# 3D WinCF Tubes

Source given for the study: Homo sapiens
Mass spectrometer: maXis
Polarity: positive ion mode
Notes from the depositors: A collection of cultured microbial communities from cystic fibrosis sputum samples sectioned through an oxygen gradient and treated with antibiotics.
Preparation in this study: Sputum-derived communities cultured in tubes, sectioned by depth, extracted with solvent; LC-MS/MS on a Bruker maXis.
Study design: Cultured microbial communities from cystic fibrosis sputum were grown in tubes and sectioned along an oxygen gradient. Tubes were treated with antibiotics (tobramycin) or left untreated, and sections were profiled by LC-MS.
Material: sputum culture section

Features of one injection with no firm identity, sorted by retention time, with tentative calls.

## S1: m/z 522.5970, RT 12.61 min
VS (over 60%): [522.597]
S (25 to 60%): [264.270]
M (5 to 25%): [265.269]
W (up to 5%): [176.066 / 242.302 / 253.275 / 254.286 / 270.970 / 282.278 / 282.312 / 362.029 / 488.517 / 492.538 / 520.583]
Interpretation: Best ion formula, uncertain: C36H76N+.

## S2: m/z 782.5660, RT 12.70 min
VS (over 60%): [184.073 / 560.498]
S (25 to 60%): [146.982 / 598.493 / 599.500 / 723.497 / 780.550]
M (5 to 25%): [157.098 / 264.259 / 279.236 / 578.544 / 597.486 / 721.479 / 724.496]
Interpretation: Probably PC 36:4, C44H80NO8P, as [M+H]+. Confidence 0.77.
Annotated peaks: 723.497 C41H72O8P+ loss of C3H9N | 599.500 C39H67O4+

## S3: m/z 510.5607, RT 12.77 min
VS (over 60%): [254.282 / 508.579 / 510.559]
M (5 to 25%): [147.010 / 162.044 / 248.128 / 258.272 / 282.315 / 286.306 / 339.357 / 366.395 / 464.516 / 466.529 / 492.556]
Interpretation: Mass differences fit C2H6O to 464.516. Formula: undetermined. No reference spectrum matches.

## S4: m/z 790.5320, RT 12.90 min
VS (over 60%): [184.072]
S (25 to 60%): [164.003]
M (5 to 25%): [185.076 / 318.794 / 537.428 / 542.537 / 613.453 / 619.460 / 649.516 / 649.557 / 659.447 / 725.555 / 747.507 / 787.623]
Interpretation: Best ion formula, uncertain: C45H77NO8P+. A better scan would help confirm this.

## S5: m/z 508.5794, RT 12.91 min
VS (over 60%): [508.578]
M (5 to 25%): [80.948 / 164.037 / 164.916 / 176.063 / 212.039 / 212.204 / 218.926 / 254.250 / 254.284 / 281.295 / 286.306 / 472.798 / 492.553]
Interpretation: Best ion formula, uncertain: C35H74N+. A better scan would help confirm this. Much of the strong signal is not assigned to this ion.

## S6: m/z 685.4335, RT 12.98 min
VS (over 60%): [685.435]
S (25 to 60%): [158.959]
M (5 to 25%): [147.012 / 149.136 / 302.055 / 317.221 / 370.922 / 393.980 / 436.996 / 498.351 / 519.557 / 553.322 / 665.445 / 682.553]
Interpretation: The ion is C42H63NaO4P+. This ion alone may not settle the call.

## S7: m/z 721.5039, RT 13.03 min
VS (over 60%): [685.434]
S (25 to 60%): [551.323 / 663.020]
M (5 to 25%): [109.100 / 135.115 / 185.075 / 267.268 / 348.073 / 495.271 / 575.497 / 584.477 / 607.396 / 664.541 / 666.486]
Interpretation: Best ion formula, uncertain: C38H74O10P+. A better scan would help confirm this. Much of the strong signal is not assigned to this ion.

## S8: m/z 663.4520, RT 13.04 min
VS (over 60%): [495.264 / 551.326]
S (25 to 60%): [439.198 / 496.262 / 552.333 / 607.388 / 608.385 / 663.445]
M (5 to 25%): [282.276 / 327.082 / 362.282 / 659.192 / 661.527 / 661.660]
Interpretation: Tentatively Tris(2,4-di-tert-butylphenyl)phosphate, CC(C)(C)c1ccc(OP(=O)(Oc2ccc(C(C)(C)C)cc2C(C)(C)C)Oc2ccc(C(C)(C)C)cc2C(C)(C)C)c(C(C)(C)C)c1 or a related isomer (C42H63O4P, [M+H]+). Much of the strong signal is not assigned to this ion.

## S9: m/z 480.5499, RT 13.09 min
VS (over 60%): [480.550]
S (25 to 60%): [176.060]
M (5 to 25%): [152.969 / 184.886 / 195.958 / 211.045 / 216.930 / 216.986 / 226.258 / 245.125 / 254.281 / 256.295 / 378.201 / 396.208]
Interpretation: Best ion formula, uncertain: C33H70N+.

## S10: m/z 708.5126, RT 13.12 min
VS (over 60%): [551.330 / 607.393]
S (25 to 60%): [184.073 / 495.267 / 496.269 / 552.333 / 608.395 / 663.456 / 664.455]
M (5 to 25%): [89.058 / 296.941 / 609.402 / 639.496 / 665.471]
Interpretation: Mass differences fit C2H7N to 663.456. Low-mass fragments fit 89.058 C4H9O2+. Formula: undetermined. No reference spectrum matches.
